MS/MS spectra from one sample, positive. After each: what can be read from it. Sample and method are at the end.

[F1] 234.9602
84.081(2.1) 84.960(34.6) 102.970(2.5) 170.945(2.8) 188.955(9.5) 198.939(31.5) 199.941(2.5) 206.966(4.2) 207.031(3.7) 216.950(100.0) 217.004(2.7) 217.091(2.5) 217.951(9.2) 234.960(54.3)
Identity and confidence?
Reads as inorganic or metal-containing ion. RT 66 s.

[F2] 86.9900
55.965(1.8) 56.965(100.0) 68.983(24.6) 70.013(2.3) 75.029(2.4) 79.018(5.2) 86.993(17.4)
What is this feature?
Reads as inorganic or metal-containing ion. RT 67 s.

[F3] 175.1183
60.056(44.1) 70.066(48.1)(C4H8N+) 103.024(5.6) 106.992(10.2) 111.009(15.6) 112.006(15.1) 112.087(5.9)(C5H10N3+ (loss of CH5NO2)) 116.070(49.1)(C5H10NO2+ (loss of CH5N3)) 129.020(25.9) 130.016(22.0) 130.097(18.2)(C5H12N3O+ (loss of CH3NO)) 147.050(18.9) 158.092(22.7)(C6H12N3O2+ (loss of NH3)) 175.118(100.0)(C6H15N4O2+ (precursor))
Which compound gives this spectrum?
[M+H]+ of C6H14N4O2; best candidate, uncertain: Arginine, NC(N)=NCCCC(N)C(=O)O. Class: Carboxylic acids and derivatives. RT 67 s.
Candidates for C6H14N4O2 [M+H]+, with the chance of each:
- 58% Arginine, NC(N)=NCCCC(N)C(=O)O
- 42% other

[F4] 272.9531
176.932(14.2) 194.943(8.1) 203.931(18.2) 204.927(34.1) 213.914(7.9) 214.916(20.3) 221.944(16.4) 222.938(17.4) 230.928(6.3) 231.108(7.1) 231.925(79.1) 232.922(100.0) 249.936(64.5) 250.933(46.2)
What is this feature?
Reads as inorganic or metal-containing ion. RT 67 s.

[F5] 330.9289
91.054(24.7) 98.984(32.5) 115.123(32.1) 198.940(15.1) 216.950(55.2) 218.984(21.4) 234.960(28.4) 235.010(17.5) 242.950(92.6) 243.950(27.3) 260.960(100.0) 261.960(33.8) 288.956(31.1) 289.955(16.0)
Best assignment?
Reads as inorganic or metal-containing ion. RT 67 s.

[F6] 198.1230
60.081(33.2)(C3H10N+ protonated trimethylamine) 69.070(3.8) 95.061(100.0)(C5H7N2+) 96.064(2.6) 111.010(2.2) 112.006(1.9) 128.019(2.0) 129.020(3.5) 130.016(1.8) 154.133(87.8)(C8H16N3+ (loss of CO2)) 155.137(4.4) 175.044(1.7) 181.035(3.0) 198.123(22.7)(C9H16N3O2+ (precursor))
Which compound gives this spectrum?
Likely Hercynine, C[N+](C)(C)C(Cc1cnc[nH]1)C(=O)[O-] (C9H15N3O2, [M+H]+). RT 67 s.
Candidates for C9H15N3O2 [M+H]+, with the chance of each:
- 75% Hercynine, C[N+](C)(C)C(Cc1cnc[nH]1)C(=O)[O-]
- 25% other

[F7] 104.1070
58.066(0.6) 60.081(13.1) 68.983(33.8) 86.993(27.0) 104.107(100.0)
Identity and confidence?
Ion formula C5H14NO+; adduct and structure open. RT 68 s.

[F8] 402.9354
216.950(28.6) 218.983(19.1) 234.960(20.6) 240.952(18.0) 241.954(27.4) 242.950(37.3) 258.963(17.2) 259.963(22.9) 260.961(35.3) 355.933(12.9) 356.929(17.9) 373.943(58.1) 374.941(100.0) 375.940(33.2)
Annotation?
Reads as inorganic or metal-containing ion. RT 68 s.

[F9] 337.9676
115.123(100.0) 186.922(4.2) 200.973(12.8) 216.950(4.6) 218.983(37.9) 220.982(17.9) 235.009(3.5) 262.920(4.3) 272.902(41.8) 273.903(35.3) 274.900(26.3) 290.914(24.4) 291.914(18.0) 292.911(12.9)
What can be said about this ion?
Reads as inorganic or metal-containing ion. RT 68 s.

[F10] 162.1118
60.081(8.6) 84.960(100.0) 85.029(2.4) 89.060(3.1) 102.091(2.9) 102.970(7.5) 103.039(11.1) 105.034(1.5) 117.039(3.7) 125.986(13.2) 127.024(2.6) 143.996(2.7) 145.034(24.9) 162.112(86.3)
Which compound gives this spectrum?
Ion formula C7H16NO3+; adduct and structure open. Much of the strong signal is not assigned to this ion. RT 69 s.

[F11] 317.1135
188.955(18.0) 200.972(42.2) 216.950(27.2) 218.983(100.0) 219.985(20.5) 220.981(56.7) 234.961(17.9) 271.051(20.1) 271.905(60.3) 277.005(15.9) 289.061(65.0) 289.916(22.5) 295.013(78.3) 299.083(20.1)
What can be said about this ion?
No formula scored well. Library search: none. RT 70 s.

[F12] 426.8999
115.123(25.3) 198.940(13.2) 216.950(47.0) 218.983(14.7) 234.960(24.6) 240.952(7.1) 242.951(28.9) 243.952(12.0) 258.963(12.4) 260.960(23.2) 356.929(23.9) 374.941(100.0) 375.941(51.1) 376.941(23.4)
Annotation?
Reads as inorganic or metal-containing ion. RT 70 s.

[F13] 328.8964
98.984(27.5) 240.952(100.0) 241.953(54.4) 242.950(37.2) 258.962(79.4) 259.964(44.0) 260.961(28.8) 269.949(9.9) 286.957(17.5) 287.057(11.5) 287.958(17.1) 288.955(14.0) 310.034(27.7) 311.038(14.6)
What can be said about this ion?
Reads as inorganic or metal-containing ion. RT 70 s.

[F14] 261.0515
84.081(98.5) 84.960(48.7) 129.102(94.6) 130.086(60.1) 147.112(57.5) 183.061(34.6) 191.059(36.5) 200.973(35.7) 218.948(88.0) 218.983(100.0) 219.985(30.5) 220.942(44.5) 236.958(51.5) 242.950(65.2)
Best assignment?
Reads as inorganic or metal-containing ion. A better scan would help confirm this. RT 70 s.

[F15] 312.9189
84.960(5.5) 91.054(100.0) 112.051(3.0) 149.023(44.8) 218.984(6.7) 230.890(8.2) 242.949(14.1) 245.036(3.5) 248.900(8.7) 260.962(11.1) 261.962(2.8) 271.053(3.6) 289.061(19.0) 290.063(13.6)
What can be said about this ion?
Reads as inorganic or metal-containing ion. RT 70 s.

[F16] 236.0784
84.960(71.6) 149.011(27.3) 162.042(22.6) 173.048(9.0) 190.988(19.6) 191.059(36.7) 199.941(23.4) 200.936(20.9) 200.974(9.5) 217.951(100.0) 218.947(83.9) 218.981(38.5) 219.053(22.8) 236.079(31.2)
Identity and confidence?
Precursor loses NH3 to 219.053, CH3NO to 191.059. No formula scored well. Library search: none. RT 70 s.

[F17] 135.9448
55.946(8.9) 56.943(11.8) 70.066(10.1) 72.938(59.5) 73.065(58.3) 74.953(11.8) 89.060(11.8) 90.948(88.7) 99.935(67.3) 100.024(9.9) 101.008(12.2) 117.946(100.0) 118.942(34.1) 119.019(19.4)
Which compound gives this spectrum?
Reads as iron adduct ion (FeCH4O4+). RT 70 s.

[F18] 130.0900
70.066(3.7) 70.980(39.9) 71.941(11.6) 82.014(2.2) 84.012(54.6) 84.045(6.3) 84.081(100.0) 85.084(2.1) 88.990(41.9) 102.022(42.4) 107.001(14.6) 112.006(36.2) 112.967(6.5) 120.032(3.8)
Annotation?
No formula scored well. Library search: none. RT 71 s.

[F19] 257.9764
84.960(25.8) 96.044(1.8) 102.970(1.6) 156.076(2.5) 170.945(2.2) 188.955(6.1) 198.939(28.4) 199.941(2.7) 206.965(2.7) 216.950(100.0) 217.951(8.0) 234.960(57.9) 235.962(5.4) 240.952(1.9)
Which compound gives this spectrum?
Reads as inorganic or metal-containing ion. RT 72 s.

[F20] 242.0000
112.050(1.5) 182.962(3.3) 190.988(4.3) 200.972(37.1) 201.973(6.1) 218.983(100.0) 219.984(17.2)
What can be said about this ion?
Reads as inorganic or metal-containing ion. RT 72 s.

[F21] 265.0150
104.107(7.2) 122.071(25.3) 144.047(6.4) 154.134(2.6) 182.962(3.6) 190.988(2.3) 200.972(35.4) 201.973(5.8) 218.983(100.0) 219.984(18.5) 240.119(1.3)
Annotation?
Reads as inorganic or metal-containing ion. RT 72 s.

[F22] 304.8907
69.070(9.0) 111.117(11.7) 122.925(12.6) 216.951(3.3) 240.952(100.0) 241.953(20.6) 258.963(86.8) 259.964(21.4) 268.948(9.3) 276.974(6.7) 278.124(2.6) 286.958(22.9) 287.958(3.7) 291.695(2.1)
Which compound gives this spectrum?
Reads as inorganic or metal-containing ion. RT 73 s.

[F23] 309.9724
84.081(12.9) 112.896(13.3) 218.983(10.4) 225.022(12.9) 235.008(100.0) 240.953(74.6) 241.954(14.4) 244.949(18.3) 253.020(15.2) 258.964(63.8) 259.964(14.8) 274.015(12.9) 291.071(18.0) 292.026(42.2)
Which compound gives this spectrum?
Reads as inorganic or metal-containing ion. A better scan would help confirm this. RT 73 s.

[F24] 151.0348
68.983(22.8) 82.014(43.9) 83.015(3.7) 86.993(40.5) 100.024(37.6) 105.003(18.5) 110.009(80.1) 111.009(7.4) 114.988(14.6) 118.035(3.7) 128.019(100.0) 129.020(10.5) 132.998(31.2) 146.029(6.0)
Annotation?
Reads as magnesium adduct ion (MgC5H7N2O2+). A better scan would help confirm this. RT 73 s.

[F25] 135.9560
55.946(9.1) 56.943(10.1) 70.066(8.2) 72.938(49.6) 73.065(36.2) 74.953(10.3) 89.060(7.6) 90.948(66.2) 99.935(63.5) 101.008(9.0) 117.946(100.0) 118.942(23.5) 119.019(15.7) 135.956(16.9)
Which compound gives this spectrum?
Reads as inorganic or metal-containing ion. RT 73 s.

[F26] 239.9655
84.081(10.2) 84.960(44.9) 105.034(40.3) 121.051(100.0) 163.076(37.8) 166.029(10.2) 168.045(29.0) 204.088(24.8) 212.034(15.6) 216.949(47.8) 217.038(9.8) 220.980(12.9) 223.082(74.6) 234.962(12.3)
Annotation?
Reads as inorganic or metal-containing ion. A better scan would help confirm this. RT 73 s.

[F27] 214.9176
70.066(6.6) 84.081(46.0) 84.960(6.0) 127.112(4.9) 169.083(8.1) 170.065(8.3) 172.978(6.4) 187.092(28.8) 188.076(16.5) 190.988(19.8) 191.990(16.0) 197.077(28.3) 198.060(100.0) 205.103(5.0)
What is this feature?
No formula scored well. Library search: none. RT 74 s.

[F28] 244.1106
60.081(18.3)(C3H10N+) 84.081(3.4) 112.051(34.9)(C4H6N3O+) 126.025(4.1) 141.048(100.0)(C6H9N2S+) 142.051(3.8) 184.959(3.0) 200.121(37.9)(C9H18N3S+ (loss of CO2)) 201.124(3.0) 202.970(27.3) 203.972(3.9) 219.984(4.0) 220.981(66.5) 221.982(8.3)
Annotation?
[M+H]+ of C10H17N3O2S; best candidate, uncertain: S-methyl-ergothioneine, CSc1ncc(CC(C(=O)[O-])[N+](C)(C)C)[nH]1. Class: Carboxylic acids and derivatives. RT 74 s.
Candidates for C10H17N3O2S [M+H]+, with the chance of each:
- 68% S-methyl-ergothioneine, CSc1ncc(CC(C(=O)[O-])[N+](C)(C)C)[nH]1
- 32% other

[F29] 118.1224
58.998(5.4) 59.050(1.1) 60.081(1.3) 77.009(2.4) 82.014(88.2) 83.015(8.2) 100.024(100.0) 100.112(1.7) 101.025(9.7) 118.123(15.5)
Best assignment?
Ion formula C6H16NO+; adduct and structure open. Much of the strong signal is not assigned to this ion. RT 74 s.

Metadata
Listed for the study as a whole: Bacteria, Fungi
Instrument: Q Exactive Plus
Study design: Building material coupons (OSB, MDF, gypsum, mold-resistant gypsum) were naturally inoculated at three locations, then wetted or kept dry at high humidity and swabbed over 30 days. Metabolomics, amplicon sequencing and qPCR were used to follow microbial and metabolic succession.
Preparation in this study: Swabs preserved in 50% ethanol; HPLC-MS/MS on Q Exactive, XBridge BEH Shield RP18 column, water/acetonitrile with 0.1% formic acid, positive mode, HCD MS2; Compound Discoverer processing.
Material: building material coupon swab
Setting: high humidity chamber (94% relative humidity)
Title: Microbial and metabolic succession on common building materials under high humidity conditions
